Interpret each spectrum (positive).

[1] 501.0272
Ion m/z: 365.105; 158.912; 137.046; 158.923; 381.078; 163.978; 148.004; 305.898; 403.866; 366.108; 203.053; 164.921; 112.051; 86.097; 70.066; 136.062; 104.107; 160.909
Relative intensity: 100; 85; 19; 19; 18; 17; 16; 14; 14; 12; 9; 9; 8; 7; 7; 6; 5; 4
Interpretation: By mass alone: 104.107 C5H14NO+, 86.097 C5H12N+, 70.066 C4H8N+. Retention time: 0.4 min.

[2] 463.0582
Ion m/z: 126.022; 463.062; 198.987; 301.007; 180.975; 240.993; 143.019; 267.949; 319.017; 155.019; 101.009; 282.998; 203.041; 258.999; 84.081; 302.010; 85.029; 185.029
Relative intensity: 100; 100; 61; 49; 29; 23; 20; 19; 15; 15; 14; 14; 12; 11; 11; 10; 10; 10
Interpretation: Candidate ion formulas, none certain: C15H19N4O9S2+ (score 0.37, explains 97%). Mass differences fit C6H10O5 to 301.007, C6H12O6 to 282.998. By mass alone: 85.029 C4H5O2+, 84.081 C5H10N+. Retention time: 0.6 min.

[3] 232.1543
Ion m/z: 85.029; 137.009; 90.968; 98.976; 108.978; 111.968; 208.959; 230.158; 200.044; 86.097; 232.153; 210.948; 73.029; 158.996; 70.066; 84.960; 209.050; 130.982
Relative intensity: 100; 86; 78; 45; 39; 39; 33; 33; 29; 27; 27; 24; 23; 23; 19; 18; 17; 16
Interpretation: Composition C11H22NO4+; not identified further. Some main peaks are unassigned, so the spectrum may be mixed. Retention time: 0.9 min.

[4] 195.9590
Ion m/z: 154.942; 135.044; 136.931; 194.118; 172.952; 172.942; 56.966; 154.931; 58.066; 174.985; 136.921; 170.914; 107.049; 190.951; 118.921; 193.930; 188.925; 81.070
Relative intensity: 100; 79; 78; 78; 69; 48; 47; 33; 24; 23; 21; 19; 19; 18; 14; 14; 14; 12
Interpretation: Not annotated. Retention time: 1.4 min.

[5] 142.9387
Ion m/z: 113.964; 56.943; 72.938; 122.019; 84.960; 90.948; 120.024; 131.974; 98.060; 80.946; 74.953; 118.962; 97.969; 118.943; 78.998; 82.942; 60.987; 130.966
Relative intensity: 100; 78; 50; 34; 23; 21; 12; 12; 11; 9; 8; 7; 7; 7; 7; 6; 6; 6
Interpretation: Likely inorganic or metal-containing ion. Estimated probability 0.80. Retention time: 1.6 min.

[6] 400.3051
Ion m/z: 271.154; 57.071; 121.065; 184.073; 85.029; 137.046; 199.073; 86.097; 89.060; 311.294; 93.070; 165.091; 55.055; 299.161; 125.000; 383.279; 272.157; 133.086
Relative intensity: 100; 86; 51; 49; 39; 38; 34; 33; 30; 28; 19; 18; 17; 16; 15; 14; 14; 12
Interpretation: Candidate ion formulas, none certain: C22H42NO5+ (score 0.88, explains 78%). Under C22H42NO5+: fragments: 383.279 C22H39O5+, 311.294 C20H39O2+, 271.154 C14H23O5+, 165.091 C10H13O2+, 137.046 C4H9O5+, 121.065 C8H9O+, 93.070 C7H9+, 85.029 C4H5O2+, 57.071 C4H9+, 55.055 C4H7+. Mass differences fit NH3 to 383.279. Retention time: 3.0 min.

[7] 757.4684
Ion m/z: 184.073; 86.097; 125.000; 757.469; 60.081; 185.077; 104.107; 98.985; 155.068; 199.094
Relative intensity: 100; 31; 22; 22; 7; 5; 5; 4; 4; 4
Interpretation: By mass alone: 86.097 C5H12N+, 60.081 C3H10N+. Retention time: 2.9 min.

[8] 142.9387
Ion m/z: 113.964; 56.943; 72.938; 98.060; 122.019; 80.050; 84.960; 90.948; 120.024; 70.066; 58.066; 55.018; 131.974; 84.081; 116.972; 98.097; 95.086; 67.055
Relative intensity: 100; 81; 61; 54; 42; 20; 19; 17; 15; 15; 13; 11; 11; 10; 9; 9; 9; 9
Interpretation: Likely inorganic or metal-containing ion. Estimated probability 0.80. Retention time: 0.6 min.

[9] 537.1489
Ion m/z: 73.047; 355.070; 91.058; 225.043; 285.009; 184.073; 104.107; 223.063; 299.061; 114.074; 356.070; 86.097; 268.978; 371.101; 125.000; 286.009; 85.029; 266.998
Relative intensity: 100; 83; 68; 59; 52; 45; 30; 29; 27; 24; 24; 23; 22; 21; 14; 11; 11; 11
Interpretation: Likely siloxane background ion. Estimated probability 0.95. Retention time: 3.4 min.

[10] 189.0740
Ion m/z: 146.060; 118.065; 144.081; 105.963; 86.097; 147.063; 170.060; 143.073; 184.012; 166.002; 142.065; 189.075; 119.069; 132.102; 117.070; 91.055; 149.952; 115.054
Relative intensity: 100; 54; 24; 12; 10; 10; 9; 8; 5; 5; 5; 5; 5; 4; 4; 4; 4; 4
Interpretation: Composition C11H10NO2+; not identified further. What was isolated is the M+1 isotope of that ion. Estimated probability 0.93. Retention time: 0.6 min.

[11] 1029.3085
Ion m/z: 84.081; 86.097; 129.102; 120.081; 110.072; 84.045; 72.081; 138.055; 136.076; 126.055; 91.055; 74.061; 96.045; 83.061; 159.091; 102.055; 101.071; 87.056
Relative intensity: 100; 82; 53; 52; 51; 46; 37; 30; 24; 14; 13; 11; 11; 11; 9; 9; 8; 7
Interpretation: By mass alone: 159.091 C10H11N2+, 120.081 C8H10N+, 110.072 C5H8N3+, 102.055 C4H8NO2+, 101.071 C4H9N2O+, 96.045 C5H6NO+, 91.055 C7H7+, 87.056 C3H7N2O+, 86.097 C5H12N+, 84.081 C5H10N+, 84.045 C4H6NO+, 83.061 C4H7N2+, 74.061 C3H8NO+, 72.081 C4H10N+. Commonly read as 120.081 (phenylalanine immonium), 110.072 (histidine immonium), 84.081 (lysine or pipecolate immonium), though other structures fit. Retention time: 5.9 min.

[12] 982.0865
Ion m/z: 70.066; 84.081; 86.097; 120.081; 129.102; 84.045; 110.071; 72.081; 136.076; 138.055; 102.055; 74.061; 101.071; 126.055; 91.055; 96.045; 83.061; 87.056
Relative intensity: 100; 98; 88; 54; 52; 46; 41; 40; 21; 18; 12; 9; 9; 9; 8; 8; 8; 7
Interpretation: By mass alone: 120.081 C8H10N+, 110.071 C5H8N3+, 102.055 C4H8NO2+, 101.071 C4H9N2O+, 96.045 C5H6NO+, 91.055 C7H7+, 87.056 C3H7N2O+, 86.097 C5H12N+, 84.081 C5H10N+, 84.045 C4H6NO+, 83.061 C4H7N2+, 74.061 C3H8NO+, 72.081 C4H10N+, 70.066 C4H8N+. Commonly read as 120.081 (phenylalanine immonium), 110.071 (histidine immonium), 84.081 (lysine or pipecolate immonium), though other structures fit. Retention time: 5.9 min.

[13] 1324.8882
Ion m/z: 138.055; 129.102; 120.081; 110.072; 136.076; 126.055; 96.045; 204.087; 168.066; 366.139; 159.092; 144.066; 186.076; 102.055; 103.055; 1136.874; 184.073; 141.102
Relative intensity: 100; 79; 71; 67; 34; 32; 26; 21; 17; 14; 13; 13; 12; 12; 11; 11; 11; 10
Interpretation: By mass alone: 159.092 C10H11N2+, 144.066 C6H10NO3+, 120.081 C8H10N+, 110.072 C5H8N3+, 103.055 C8H7+, 102.055 C4H8NO2+. Commonly read as 120.081 (phenylalanine immonium), 110.072 (histidine immonium), though other structures fit. Retention time: 5.9 min.

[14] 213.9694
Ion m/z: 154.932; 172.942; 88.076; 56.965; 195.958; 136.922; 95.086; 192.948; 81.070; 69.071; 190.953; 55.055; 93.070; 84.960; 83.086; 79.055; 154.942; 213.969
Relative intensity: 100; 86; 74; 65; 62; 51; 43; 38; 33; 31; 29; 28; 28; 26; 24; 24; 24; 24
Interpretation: No annotation. Retention time: 1.8 min.

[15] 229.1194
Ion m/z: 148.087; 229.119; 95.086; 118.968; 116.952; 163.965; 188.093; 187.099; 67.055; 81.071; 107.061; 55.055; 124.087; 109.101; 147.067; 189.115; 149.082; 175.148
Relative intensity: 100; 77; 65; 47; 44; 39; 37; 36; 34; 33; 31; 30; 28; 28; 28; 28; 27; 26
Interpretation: Ion formula probably C11H13N6+. The call may need more than this one scan. Estimated probability 0.68. Retention time: 4.5 min.
Annotated peaks: 229.119 = precursor; 189.115 = C10H13N4+ (CN2 lost); 188.093 = C9H10N5+ (C2H3N lost); 187.099 = C10H11N4+ (CH2N2 lost); 149.082 = C7H9N4+ (C4H4N2 lost); 148.087 = C8H10N3+ (C3H3N3 lost); 147.067 = C7H7N4+ (C4H6N2 lost); 124.087 = C6H10N3+; 107.061 = C6H7N2+; 95.086 = C7H11+; 81.071 = C6H9+; 67.055 = C5H7+; 55.055 = C4H7+

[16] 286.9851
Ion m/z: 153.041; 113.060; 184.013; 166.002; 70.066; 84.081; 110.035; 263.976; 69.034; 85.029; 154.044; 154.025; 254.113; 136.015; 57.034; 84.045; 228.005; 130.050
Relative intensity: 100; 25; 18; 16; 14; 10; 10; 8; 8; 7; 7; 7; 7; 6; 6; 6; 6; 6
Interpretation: By mass alone: 85.029 C4H5O2+, 84.081 C5H10N+, 84.045 C4H6NO+, 70.066 C4H8N+, 69.034 C4H5O+, 57.034 C3H5O+. Retention time: 0.5 min.

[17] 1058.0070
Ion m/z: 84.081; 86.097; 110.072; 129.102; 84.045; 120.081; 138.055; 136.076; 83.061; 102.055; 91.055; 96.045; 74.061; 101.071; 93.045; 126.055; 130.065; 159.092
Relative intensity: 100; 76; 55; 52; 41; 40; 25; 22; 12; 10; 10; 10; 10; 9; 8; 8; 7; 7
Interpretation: By mass alone: 159.092 C10H11N2+, 130.065 C9H8N+, 126.055 C6H8NO2+, 120.081 C8H10N+, 110.072 C5H8N3+, 102.055 C4H8NO2+, 101.071 C4H9N2O+, 96.045 C5H6NO+, 93.045 C5H5N2+, 91.055 C7H7+, 86.097 C5H12N+, 84.081 C5H10N+, 84.045 C4H6NO+, 83.061 C4H7N2+, 74.061 C3H8NO+. Commonly read as 120.081 (phenylalanine immonium), 110.072 (histidine immonium), 86.097 (leucine or isoleucine immonium), though other structures fit. Retention time: 5.9 min.

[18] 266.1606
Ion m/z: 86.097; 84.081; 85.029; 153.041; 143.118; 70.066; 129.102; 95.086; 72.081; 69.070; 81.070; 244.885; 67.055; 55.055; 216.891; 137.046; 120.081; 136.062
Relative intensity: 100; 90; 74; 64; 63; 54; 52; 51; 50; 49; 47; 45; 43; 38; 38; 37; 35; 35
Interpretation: Mass differences fit C6H12O6 to 86.097. By mass alone: 86.097 C5H12N+, 84.081 C5H10N+, 72.081 C4H10N+, 70.066 C4H8N+, 69.070 C5H9+, 55.055 C4H7+. Commonly read as 86.097 (leucine or isoleucine immonium), 84.081 (lysine or pipecolate immonium), 70.066 (proline immonium), though other structures fit. Retention time: 2.0 min.

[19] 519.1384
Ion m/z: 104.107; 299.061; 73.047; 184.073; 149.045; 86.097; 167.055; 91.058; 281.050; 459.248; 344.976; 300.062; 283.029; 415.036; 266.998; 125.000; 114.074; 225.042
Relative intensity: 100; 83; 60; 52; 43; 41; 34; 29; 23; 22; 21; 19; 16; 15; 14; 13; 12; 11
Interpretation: By mass alone: 104.107 C5H14NO+, 86.097 C5H12N+. Commonly read as 104.107 (choline), though other structures fit. Retention time: 3.4 min.

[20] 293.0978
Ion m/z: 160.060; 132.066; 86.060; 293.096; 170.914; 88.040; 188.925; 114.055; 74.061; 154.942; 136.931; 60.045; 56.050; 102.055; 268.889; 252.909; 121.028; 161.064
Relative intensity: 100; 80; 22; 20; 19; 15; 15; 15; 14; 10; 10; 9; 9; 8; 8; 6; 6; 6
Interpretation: [M+H]+ of C10H16N2O8, probably EDTA, O=C(O)CN(CCN(CC(=O)O)CC(=O)O)CC(=O)O. Class: Carboxylic acids and derivatives. Estimated probability 0.90. Retention time: 1.6 min.
Possible structures for C10H16N2O8 [M+H]+ (probability): EDTA, O=C(O)CN(CCN(CC(=O)O)CC(=O)O)CC(=O)O: 90%; other: 10%
Annotated peaks: 293.096 = precursor; 160.060 = C6H10NO4+; 132.066 = C5H10NO3+; 121.028 = C7H5O2+; 114.055 = C5H8NO2+; 102.055 = C4H8NO2+; 88.040 = C3H6NO2+; 86.060 = C4H8NO+; 74.061 = C3H8NO+; 60.045 = C2H6NO+; 56.050 = C3H6N+

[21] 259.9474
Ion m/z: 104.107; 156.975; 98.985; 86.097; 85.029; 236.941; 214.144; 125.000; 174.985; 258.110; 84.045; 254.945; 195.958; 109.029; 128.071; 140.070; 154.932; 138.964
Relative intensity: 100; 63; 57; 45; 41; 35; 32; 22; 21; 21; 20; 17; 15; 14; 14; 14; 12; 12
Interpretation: Not annotated. Retention time: 0.7 min.

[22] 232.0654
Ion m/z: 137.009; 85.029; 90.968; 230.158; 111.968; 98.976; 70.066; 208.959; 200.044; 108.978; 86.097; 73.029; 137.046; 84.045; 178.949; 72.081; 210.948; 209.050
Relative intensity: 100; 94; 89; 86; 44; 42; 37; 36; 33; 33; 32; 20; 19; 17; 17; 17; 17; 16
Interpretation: By mass alone: 86.097 C5H12N+, 85.029 C4H5O2+, 84.045 C4H6NO+, 73.029 C3H5O2+, 72.081 C4H10N+, 70.066 C4H8N+. Commonly read as 86.097 (leucine or isoleucine immonium), 84.045 (glutamate or glutamine fragment), 70.066 (proline immonium), though other structures fit. Retention time: 0.9 min.

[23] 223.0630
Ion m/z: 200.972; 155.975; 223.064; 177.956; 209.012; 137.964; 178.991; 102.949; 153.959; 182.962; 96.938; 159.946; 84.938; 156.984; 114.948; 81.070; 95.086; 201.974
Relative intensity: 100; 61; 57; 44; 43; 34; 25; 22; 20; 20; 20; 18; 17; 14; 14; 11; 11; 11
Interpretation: By mass alone: 95.086 C7H11+, 81.070 C6H9+. Retention time: 3.4 min.

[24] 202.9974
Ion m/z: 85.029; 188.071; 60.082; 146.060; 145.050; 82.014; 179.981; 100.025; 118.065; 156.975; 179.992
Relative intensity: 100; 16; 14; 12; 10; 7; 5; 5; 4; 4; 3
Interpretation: Not annotated. Retention time: 0.7 min.

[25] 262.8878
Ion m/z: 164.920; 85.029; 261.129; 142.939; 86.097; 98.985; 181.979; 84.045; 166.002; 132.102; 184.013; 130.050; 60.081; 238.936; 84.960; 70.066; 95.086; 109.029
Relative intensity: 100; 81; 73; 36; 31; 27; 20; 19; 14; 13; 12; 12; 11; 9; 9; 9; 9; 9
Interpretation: By mass alone: 60.081 C3H10N+. Retention time: 1.1 min.

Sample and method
Species: Mus musculus
MS platform: Q Exactive
Preparation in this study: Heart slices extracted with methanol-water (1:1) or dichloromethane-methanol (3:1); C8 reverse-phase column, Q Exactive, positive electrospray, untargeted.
Extract: methanol-water (1:1)
Latitude and longitude as deposited: 35.19 N, 97.44 W
Material: heart slices
Method: C8 column, positive mode, Q Exactive
Title: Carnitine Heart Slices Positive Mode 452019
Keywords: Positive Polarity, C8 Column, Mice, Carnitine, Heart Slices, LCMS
